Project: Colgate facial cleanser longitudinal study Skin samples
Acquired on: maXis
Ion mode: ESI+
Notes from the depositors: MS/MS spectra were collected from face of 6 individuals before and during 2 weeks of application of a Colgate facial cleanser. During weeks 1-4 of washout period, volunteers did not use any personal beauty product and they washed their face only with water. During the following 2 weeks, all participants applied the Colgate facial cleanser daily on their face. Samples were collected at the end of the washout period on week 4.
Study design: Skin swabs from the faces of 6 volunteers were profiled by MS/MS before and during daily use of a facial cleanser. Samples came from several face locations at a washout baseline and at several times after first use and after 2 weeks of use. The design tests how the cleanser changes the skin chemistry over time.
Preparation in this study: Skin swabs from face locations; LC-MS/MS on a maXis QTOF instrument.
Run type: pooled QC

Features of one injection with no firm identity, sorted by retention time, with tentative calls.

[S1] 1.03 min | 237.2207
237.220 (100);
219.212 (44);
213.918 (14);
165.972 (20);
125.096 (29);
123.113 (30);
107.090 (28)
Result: Ion formula C16H29O+; adduct and structure open.

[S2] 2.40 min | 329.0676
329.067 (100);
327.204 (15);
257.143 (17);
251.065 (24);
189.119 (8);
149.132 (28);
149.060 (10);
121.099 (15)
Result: Ion formula C13H14N4NaO3S+; adduct and structure open. This ion alone may not settle the call.

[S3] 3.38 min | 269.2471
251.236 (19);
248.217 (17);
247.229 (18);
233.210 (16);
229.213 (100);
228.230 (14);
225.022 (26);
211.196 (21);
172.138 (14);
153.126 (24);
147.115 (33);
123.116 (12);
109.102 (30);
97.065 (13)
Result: Ion C17H33O2+, likely [M+H]+ of C17H32O2; structure open. Much of the strong signal is not assigned to this ion.
